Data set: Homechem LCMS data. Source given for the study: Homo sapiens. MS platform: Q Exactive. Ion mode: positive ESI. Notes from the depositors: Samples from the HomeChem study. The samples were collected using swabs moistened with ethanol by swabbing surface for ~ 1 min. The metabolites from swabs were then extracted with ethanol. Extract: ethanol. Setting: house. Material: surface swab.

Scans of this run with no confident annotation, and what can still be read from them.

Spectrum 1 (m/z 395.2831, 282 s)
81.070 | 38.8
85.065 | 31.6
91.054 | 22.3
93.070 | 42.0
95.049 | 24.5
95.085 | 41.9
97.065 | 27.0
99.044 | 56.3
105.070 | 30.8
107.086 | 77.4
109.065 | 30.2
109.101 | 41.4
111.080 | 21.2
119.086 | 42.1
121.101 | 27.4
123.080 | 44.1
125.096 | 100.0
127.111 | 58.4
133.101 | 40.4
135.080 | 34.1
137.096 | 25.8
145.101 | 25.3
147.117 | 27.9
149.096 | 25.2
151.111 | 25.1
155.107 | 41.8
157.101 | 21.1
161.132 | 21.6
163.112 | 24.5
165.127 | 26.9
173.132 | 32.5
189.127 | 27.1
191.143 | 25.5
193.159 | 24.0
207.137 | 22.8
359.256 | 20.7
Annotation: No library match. Tentative formulas, best first: C20H43O5S+ (100% of fragment height). Small ions: 173.132 C13H17+, 165.127 C11H17O+, 163.112 C11H15O+, 161.132 C12H17+, 157.101 C12H13+, 155.107 C9H15O2+, 151.111 C10H15O+, 149.096 C10H13O+, 147.117 C11H15+, 145.101 C11H13+, 137.096 C9H13O+, 135.080 C9H11O+, 133.101 C10H13+, 127.111 C8H15O+, 123.080 C8H11O+, 119.086 C9H11+, 111.080 C7H11O+, 109.101 C8H13+, 109.065 C7H9O+, 107.086 C8H11+, 105.070 C8H9+, 99.044 C5H7O2+, 97.065 C6H9O+, 95.085 C7H11+, 95.049 C6H7O+, 93.070 C7H9+, 91.054 C7H7+, 85.065 C5H9O+, 81.070 C6H9+. Possible markers: 91.054 (benzyl or tropylium).

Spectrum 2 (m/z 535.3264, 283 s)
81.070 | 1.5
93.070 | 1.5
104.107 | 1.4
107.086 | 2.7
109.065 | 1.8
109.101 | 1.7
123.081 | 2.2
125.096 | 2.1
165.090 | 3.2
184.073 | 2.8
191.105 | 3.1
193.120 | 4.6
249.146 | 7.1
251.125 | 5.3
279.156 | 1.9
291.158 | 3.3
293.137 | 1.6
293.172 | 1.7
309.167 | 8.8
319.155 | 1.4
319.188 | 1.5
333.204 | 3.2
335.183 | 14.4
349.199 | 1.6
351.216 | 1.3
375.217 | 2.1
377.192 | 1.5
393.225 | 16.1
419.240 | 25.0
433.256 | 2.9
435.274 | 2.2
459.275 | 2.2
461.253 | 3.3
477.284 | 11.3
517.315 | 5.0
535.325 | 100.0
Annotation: Ion formula probably C30H47O8+. This scan alone may not settle the call.

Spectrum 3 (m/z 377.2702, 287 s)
81.070 | 38.8 = C6H9+
85.065 | 47.1 = C5H9O+
93.070 | 58.7 = C7H9+
95.086 | 48.8 = C7H11+
97.065 | 29.6 = C6H9O+
99.044 | 35.3 = C5H7O2+
99.080 | 44.7 = C6H11O+
105.070 | 36.5 = C8H9+
107.085 | 88.5 = C8H11+
109.065 | 37.4 = C7H9O+
109.101 | 32.4 = C8H13+
119.085 | 43.3 = C9H11+
121.101 | 55.3
123.080 | 59.8 = C8H11O+
125.060 | 32.5 = C7H9O2+
125.096 | 74.6
127.112 | 100.0 = C8H15O+
131.086 | 33.3 = C10H11+
133.101 | 53.6 = C10H13+
135.080 | 37.2 = C9H11O+
141.091 | 31.3 = C8H13O2+
145.101 | 36.8 = C11H13+
147.117 | 47.4 = C11H15+
149.096 | 59.1 = C10H13O+
151.111 | 31.2 = C10H15O+
155.106 | 45.4 = C9H15O2+
163.111 | 42.6 = C11H15O+
165.127 | 44.2 = C11H17O+
171.117 | 28.0 = C13H15+
173.132 | 58.7 = C13H17+
189.128 | 42.2 = C13H17O+
191.143 | 44.8 = C13H19O+
193.158 | 35.9 = C13H21O+
209.153 | 45.2 = C13H21O2+
359.258 | 33.9 = C23H35O3+ (loss of H2O)
377.269 | 27.0 = precursor
Annotation: Ion formula probably C23H37O4+. This scan alone may not settle the call.

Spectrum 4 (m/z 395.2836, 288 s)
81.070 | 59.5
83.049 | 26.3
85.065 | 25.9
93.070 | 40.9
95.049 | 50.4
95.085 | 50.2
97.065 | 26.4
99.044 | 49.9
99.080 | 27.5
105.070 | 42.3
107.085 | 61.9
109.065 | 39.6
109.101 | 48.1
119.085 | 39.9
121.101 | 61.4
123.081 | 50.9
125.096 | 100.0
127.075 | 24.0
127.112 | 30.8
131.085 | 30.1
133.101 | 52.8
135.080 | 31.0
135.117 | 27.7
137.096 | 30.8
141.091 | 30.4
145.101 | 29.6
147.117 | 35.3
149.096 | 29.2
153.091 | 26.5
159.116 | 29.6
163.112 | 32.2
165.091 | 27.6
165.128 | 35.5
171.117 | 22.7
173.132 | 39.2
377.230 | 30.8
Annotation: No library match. No formula scored well. Small ions: 173.132 C13H17+, 171.117 C13H15+, 165.128 C11H17O+, 165.091 C10H13O2+, 163.112 C11H15O+, 159.116 C12H15+, 149.096 C10H13O+, 147.117 C11H15+, 145.101 C11H13+, 141.091 C8H13O2+, 137.096 C9H13O+, 135.117 C10H15+, 135.080 C9H11O+, 133.101 C10H13+, 131.085 C10H11+, 127.112 C8H15O+, 127.075 C7H11O2+, 123.081 C8H11O+, 119.085 C9H11+, 109.101 C8H13+, 109.065 C7H9O+, 107.085 C8H11+, 105.070 C8H9+, 99.080 C6H11O+, 99.044 C5H7O2+, 97.065 C6H9O+, 95.085 C7H11+, 95.049 C6H7O+, 93.070 C7H9+, 85.065 C5H9O+, 83.049 C5H7O+, 81.070 C6H9+.

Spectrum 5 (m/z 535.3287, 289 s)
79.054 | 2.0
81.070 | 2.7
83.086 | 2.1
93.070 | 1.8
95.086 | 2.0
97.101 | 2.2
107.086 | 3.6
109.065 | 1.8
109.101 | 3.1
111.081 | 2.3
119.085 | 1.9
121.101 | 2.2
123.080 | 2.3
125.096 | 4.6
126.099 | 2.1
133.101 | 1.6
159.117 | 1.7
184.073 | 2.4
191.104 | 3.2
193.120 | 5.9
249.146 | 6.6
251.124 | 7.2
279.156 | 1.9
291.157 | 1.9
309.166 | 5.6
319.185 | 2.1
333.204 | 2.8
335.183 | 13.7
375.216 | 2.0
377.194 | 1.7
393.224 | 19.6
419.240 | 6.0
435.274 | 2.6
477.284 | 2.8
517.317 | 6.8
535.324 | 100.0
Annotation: Ion formula probably C30H47O8+. This scan alone may not settle the call.

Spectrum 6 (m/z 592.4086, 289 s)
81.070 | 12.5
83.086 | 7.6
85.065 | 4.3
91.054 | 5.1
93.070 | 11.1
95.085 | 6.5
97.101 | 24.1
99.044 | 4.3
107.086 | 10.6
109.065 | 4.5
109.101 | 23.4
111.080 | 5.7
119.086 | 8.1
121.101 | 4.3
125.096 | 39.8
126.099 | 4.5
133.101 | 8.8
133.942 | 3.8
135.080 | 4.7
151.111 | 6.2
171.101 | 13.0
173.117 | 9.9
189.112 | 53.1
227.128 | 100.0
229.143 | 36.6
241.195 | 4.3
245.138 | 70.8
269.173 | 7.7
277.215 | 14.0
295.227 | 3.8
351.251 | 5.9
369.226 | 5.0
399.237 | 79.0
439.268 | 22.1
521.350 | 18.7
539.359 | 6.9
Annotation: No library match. Tentative formulas, best first: C34H55N3NaO4+ (100% of fragment height). Small ions: 173.117 C9H17O3+, 171.101 C9H15O3+, 151.111 C10H15O+, 133.101 C10H13+, 119.086 C9H11+, 109.101 C8H13+, 107.086 C8H11+, 97.101 C7H13+, 95.085 C7H11+, 93.070 C7H9+, 91.054 C7H7+, 83.086 C6H11+, 81.070 C6H9+.

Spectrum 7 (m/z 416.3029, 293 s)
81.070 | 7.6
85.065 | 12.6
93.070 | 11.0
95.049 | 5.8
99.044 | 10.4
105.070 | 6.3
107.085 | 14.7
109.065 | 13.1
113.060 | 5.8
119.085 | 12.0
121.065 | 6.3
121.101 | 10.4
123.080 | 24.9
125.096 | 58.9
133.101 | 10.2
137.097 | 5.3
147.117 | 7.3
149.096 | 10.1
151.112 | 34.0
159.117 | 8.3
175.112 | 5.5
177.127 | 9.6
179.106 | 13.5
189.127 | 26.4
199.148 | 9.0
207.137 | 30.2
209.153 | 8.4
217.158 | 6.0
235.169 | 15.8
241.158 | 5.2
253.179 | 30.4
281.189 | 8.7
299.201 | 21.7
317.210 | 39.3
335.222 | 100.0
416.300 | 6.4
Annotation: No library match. No formula scored well. Small ions: 159.117 C12H15+, 151.112 C10H15O+, 149.096 C10H13O+, 133.101 C10H13+, 123.080 C8H11O+, 119.085 C9H11+, 113.060 C6H9O2+, 109.065 C7H9O+, 107.085 C8H11+, 105.070 C8H9+, 99.044 C5H7O2+, 95.049 C6H7O+, 93.070 C7H9+, 85.065 C5H9O+, 81.070 C6H9+.

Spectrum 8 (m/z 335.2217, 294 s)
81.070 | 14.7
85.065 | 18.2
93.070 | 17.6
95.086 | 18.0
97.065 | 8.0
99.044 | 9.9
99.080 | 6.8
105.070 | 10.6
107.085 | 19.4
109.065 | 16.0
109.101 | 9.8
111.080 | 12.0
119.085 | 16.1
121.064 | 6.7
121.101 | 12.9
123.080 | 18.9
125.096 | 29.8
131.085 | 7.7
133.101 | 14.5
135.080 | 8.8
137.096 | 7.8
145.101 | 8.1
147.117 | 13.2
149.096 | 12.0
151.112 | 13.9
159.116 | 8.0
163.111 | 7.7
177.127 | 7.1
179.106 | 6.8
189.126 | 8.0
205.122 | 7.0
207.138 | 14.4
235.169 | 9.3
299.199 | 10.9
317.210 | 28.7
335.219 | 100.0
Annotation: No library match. No formula scored well. Small ions: 159.116 C12H15+, 151.112 C10H15O+, 149.096 C10H13O+, 147.117 C11H15+, 145.101 C11H13+, 137.096 C9H13O+, 133.101 C10H13+, 131.085 C10H11+, 123.080 C8H11O+, 121.064 C8H9O+, 119.085 C9H11+, 109.101 C8H13+, 109.065 C7H9O+, 107.085 C8H11+, 105.070 C8H9+, 99.080 C6H11O+, 99.044 C5H7O2+, 97.065 C6H9O+, 95.086 C7H11+, 93.070 C7H9+, 85.065 C5H9O+, 81.070 C6H9+.

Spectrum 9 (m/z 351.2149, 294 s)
79.054 | 10.1 = C6H7+
81.070 | 19.9 = C6H9+
83.086 | 4.4 = C6H11+
91.054 | 7.2 = C7H7+
93.070 | 18.3 = C7H9+
95.049 | 4.6 = C6H7O+
95.085 | 20.4 = C7H11+
97.065 | 6.0 = C6H9O+
99.044 | 5.3 = C5H7O2+
99.080 | 10.9 = C6H11O+
105.070 | 9.6 = C8H9+
107.085 | 15.4 = C8H11+
109.065 | 6.3 = C7H9O+
109.101 | 12.6 = C8H13+
111.080 | 6.5 = C7H11O+
119.085 | 12.8 = C9H11+
121.101 | 13.2
123.080 | 6.4 = C8H11O+
125.096 | 6.5
133.101 | 9.9 = C10H13+
135.116 | 11.4 = C10H15+
139.111 | 5.6 = C9H15O+
145.101 | 5.2 = C11H13+
147.117 | 10.6 = C11H15+
149.096 | 6.2 = C10H13O+
151.111 | 8.8 = C10H15O+
161.133 | 8.0 = C12H17+
163.112 | 9.8 = C11H15O+
165.127 | 6.1 = C11H17O+
171.116 | 4.3 = C13H15+
173.132 | 5.1 = C13H17+
181.122 | 8.9 = C11H17O2+
259.205 | 11.7 = C18H27O+ (loss of H5NaO4)
277.216 | 11.8 = C18H29O2+ (loss of H3NaO3)
291.193 | 6.9 = C16H28NaO3+ (loss of C2H4O2)
351.214 | 100.0 = precursor
Annotation: Ion formula probably C18H32NaO5+.

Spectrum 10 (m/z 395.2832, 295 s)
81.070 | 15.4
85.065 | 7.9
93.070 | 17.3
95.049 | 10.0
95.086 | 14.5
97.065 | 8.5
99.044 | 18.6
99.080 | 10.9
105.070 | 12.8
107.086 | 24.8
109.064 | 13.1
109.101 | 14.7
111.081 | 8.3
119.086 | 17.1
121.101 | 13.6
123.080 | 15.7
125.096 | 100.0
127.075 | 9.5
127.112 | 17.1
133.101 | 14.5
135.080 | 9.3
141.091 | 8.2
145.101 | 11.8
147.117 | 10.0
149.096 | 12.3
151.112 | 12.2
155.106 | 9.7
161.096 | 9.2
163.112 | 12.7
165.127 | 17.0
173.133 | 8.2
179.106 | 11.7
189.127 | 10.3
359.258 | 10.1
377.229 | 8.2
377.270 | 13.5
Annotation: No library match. Tentative formulas, best first: C20H43O5S+ (96% of fragment height). Small ions: 173.133 C13H17+, 165.127 C11H17O+, 163.112 C11H15O+, 155.106 C9H15O2+, 151.112 C10H15O+, 149.096 C10H13O+, 147.117 C11H15+, 145.101 C11H13+, 141.091 C8H13O2+, 135.080 C9H11O+, 133.101 C10H13+, 127.112 C8H15O+, 127.075 C7H11O2+, 123.080 C8H11O+, 119.086 C9H11+, 111.081 C7H11O+, 109.101 C8H13+, 109.064 C7H9O+, 107.086 C8H11+, 105.070 C8H9+, 99.080 C6H11O+, 99.044 C5H7O2+, 97.065 C6H9O+, 95.086 C7H11+, 95.049 C6H7O+, 93.070 C7H9+, 85.065 C5H9O+, 81.070 C6H9+.

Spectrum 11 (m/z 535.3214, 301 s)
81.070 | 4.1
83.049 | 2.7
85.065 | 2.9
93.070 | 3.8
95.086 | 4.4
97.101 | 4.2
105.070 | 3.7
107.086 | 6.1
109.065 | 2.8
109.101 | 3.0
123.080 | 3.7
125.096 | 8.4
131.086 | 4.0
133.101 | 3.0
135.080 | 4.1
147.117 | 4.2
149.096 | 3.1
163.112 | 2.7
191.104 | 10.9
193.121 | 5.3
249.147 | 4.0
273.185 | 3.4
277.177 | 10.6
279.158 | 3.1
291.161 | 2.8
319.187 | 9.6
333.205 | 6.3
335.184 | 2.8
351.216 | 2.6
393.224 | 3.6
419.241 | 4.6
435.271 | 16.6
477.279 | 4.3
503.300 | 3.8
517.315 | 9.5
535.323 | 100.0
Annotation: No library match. No formula scored well. Small ions: 163.112 C11H15O+, 149.096 C10H13O+, 147.117 C11H15+, 135.080 C9H11O+, 133.101 C10H13+, 131.086 C10H11+, 123.080 C8H11O+, 109.101 C8H13+, 109.065 C7H9O+, 107.086 C8H11+, 105.070 C8H9+, 97.101 C7H13+, 95.086 C7H11+, 93.070 C7H9+, 85.065 C5H9O+, 83.049 C5H7O+, 81.070 C6H9+.

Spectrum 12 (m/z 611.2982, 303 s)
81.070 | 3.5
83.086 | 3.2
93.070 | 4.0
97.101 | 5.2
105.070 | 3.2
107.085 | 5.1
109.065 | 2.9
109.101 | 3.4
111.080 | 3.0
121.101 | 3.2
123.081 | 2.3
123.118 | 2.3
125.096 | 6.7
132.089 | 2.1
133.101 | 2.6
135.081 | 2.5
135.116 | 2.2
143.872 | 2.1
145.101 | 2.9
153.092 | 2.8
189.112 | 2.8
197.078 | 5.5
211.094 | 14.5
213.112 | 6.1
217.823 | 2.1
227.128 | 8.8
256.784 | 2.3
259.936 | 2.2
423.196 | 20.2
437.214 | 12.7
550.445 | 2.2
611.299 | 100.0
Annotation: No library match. No formula scored well. Small ions: 145.101 C11H13+, 133.101 C10H13+, 123.081 C8H11O+, 111.080 C7H11O+, 109.101 C8H13+, 109.065 C7H9O+, 107.085 C8H11+, 105.070 C8H9+, 97.101 C7H13+, 93.070 C7H9+, 83.086 C6H11+, 81.070 C6H9+.

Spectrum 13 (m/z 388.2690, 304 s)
81.070 | 11.7 = C6H9+
83.085 | 8.5 = C6H11+
91.054 | 24.8 = C7H7+
93.070 | 100.0 = C7H9+
95.049 | 9.2 = C6H7O+
95.085 | 9.0 = C7H11+
101.060 | 15.1 = C5H9O2+
107.085 | 10.1 = C8H11+
109.101 | 5.5 = C8H13+
111.080 | 23.0 = C7H11O+
123.080 | 5.5 = C8H11O+
163.111 | 7.6 = C11H15O+
165.128 | 7.4 = C11H17O+
335.260 | 7.5
359.219 | 6.2
Annotation: Ion formula probably C20H38NO6+. This scan alone may not settle the call.

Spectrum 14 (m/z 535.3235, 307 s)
81.070 | 6.4 = C6H9+
93.070 | 7.8 = C7H9+
95.085 | 4.5 = C7H11+
107.086 | 5.0 = C8H11+
109.102 | 6.7 = C8H13+
125.096 | 5.4
135.080 | 5.2 = C9H11O+
137.097 | 4.3 = C9H13O+
188.126 | 3.9
191.105 | 8.3 = C10H16NaO2+
277.179 | 7.0 = C17H25O3+
319.188 | 31.8 = C17H28NaO4+
333.204 | 13.7 = C18H30NaO4+
361.198 | 6.0 = C19H30NaO5+
377.227 | 5.6
419.240 | 5.4 = C22H36NaO6+
435.272 | 8.4 = C23H40NaO6+
477.284 | 8.7
517.316 | 13.4
535.324 | 100.0 = precursor
Annotation: Ion formula probably C28H48NaO8+. This scan alone may not settle the call.

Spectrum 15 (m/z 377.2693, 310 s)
81.070 | 55.9 = C6H9+
85.065 | 37.2 = C5H9O+
93.070 | 75.3 = C7H9+
95.085 | 47.2 = C7H11+
99.044 | 61.2 = C5H7O2+
99.080 | 27.5 = C6H11O+
105.070 | 40.9 = C8H9+
107.085 | 94.0 = C8H11+
109.065 | 34.4 = C7H9O+
109.101 | 38.1 = C8H13+
111.080 | 27.4 = C7H11O+
119.085 | 66.2 = C9H11+
121.101 | 45.8
123.080 | 66.6 = C8H11O+
125.096 | 100.0
127.112 | 55.6 = C8H15O+
133.101 | 50.7 = C10H13+
135.080 | 41.7 = C9H11O+
137.096 | 31.3 = C9H13O+
141.090 | 27.5 = C8H13O2+
145.101 | 41.0 = C11H13+
147.117 | 61.4 = C11H15+
149.096 | 51.1 = C10H13O+
151.112 | 42.7 = C10H15O+
159.117 | 32.6 = C12H15+
161.096 | 28.3 = C11H13O+
163.112 | 52.0 = C11H15O+
165.128 | 40.9 = C11H17O+
173.132 | 30.1 = C13H17+
175.111 | 27.5 = C12H15O+
189.127 | 49.0 = C13H17O+
193.158 | 26.3 = C13H21O+
267.157 | 41.5
341.247 | 26.5 = C23H33O2+ (loss of 2 H2O)
359.258 | 47.9 = C23H35O3+ (loss of H2O)
377.268 | 59.2 = precursor
Annotation: Ion formula probably C23H37O4+. This scan alone may not settle the call.

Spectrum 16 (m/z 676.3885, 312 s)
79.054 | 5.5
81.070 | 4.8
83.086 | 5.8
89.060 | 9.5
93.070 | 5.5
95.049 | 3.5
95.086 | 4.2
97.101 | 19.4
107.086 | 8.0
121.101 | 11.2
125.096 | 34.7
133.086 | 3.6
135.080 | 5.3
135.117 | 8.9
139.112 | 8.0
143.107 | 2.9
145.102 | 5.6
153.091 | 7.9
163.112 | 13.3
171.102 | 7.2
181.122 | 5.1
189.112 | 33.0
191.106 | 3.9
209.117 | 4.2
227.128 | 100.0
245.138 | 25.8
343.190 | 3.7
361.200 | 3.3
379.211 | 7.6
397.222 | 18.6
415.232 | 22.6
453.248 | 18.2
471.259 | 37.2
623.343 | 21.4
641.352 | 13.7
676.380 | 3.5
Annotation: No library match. Tentative formulas, best first: C33H58NO13+ (100% of fragment height). Losses from the precursor: H2O + NH3 to 641.352. Small ions: 171.102 C9H15O3+, 163.112 C11H15O+, 153.091 C9H13O2+, 145.102 C11H13+, 139.112 C9H15O+, 135.117 C10H15+, 135.080 C9H11O+, 107.086 C8H11+, 97.101 C7H13+, 93.070 C7H9+, 89.060 C4H9O2+, 83.086 C6H11+, 79.054 C6H7+.
